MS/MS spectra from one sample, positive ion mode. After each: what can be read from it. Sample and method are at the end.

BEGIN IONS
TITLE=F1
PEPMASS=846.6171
846.625 90 precursor
829.732 13
788.619 25
661.612 100 C43H81O4+ (C3H8NO6P lost)
601.520 23 C39H69O4+
577.525 3
575.503 80 C37H67O4+
573.487 59 C37H65O4+
551.504 4 C35H67O4+
549.489 55 C35H65O4+
547.472 35 C35H63O4+
185.075 3
184.072 17 C9H12O4+•
END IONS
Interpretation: C46H89NO10P+; most likely C46H88NO10P as [M+H]+. No structure assigned. Likely class: Glycerophospholipids. (p = 0.88). Elutes at 12.1 min.

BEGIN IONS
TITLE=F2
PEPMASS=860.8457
860.836 100 precursor
675.626 8 C44H83O4+ (C12H27N lost)
601.522 2
589.589 6 C40H77O2+
587.579 9
587.508 3
575.507 4
563.575 19 C38H75O2+
563.525 2
563.502 3 C36H67O4+
561.562 16 C38H73O2+
561.490 3
559.542 3 C38H71O2+
184.074 2 C9H12O4+•
END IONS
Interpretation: Tentative composition C56H110NO4+. (p = 0.52). Elutes at 11.5 min.

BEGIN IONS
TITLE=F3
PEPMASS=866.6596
866.664 100 precursor
807.590 6 C45H85NaO8P+ (C3H9N lost)
683.597 4
681.585 1
661.612 1
579.534 48
END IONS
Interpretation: A weak lead: PC 40:1, C48H94NO8P, [M+Na]+. This scan alone may not settle the call. (p = 0.59). Elutes at 11.3 min.

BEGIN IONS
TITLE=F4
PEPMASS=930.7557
930.745 78 precursor
927.846 3
913.822 2
913.787 3
872.715 100 C57H94NO5+ (C3H6O lost)
633.588 10 C44H75NO+•
632.577 4
631.567 67 C41H75O4+
630.560 8 C44H72NO+
629.553 13
605.554 6
603.537 42
601.524 6
184.073 7
END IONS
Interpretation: Tentative composition C60H100NO6+. (p = 0.78). Elutes at 11.5 min.

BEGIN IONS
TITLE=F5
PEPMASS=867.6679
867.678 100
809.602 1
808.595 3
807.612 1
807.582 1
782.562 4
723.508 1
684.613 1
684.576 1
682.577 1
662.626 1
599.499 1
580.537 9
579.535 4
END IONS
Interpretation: Tentative composition C48H94NNaO8P+. What was isolated is the M+1 isotope of that ion. Elutes at 11.7 min.

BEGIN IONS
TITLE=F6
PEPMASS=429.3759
429.371 100 precursor
383.328 5
371.162 3
275.209 2
233.152 2
205.115 2
191.106 2 C12H15O2+
177.087 2
175.112 2 C12H15O+
165.090 19 C10H13O2+
163.111 6 C11H15O+
149.091 3
103.134 1
88.114 3
END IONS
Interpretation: The ion is C29H49O2+. This scan alone may not settle the call. (p = 0.91). Elutes at 11.7 min.

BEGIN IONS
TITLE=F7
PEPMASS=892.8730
875.846 19 C57H111O5+ (NH3 lost)
857.712 10
833.597 14
827.660 7
810.600 9
709.630 6
647.638 5
621.617 10 C41H81O3+
619.602 93 C41H79O3+
619.540 5
605.547 8
593.585 100 C39H77O3+
591.564 13
577.516 26
END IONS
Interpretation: Tentative composition C57H114NO5+. Elutes at 11.5 min.

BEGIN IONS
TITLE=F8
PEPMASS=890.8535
873.833 16
803.554 4
645.620 3
619.600 13 C41H79O3+
617.588 65 C41H77O3+
605.549 4
603.533 18
593.586 100 C39H77O3+
592.536 3
591.556 74
589.555 14 C39H73O3+
577.516 5 C37H69O4+
575.507 23
END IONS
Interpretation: Tentative composition C57H112NO5+. (p = 0.56). Elutes at 11.3 min.

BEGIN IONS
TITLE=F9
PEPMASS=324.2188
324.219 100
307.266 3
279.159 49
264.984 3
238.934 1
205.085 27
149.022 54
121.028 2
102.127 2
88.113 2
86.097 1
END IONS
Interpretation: Candidate ion formulas, none certain: C18H30NO4+ (56% of fragment height). Neutral losses: C2H7N to 279.159. Elutes at 11.4 min.

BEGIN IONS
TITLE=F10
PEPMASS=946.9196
929.902 11
929.859 10
864.634 4
859.696 4
675.664 8 C45H87O3+
673.649 26 C45H85O3+
649.652 24 C43H85O3+
647.632 100 C43H83O3+
619.596 10
603.528 11
601.505 5
577.518 5 C37H69O4+
575.503 6
88.112 5
END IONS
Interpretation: C61H120NO5+; most likely C61H116O5 as [M+NH4]+. No structure assigned. Likely class: Glycerolipids. This scan alone may not settle the call. (p = 0.93). Elutes at 11.8 min.

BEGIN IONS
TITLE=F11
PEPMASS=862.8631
862.857 100 precursor
689.644 4
603.519 4
591.606 39 C40H79O2+
589.594 26 C40H77O2+
589.522 16
577.522 12
575.504 11
565.534 5
565.512 4
563.574 30 C38H75O2+
563.504 27
533.538 4
533.516 4
END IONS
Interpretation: Tentative composition C56H112NO4+. Another ion of the same compound would help confirm this. (p = 0.50). Elutes at 11.7 min.

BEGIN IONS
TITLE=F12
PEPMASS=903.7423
886.798 8
606.553 10
605.549 6
604.540 100
603.534 55
602.525 12
601.520 6 C39H69O4+
END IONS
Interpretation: Tentative composition C57H100NaO6+. Elutes at 11.4 min.

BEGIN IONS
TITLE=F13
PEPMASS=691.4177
691.416 43 precursor
413.267 100
301.140 33 C16H22NaO4+
END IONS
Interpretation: Tentative composition C40H60NaO8+. (p = 0.64). Elutes at 12.1 min.

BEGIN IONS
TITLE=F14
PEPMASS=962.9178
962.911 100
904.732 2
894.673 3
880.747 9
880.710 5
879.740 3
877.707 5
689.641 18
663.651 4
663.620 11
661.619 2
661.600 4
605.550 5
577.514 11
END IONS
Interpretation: Tentative composition C61H120NO6+. This scan alone may not settle the call. Elutes at 11.6 min.

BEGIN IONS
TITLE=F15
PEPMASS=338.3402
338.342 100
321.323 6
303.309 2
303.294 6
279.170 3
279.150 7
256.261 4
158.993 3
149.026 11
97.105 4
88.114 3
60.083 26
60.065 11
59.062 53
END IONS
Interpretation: Tentative composition C22H44NO+. This scan alone may not settle the call. Elutes at 11.6 min.

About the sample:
Organism: Mus musculus
Study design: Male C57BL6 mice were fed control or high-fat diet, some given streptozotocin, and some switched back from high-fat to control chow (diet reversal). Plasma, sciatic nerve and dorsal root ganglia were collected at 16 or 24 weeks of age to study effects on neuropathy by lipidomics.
Material: sciatic nerve
Time: 16 weeks of age
Treatment: high-fat diet plus streptozotocin
Strain: C57BL/6
Dataset: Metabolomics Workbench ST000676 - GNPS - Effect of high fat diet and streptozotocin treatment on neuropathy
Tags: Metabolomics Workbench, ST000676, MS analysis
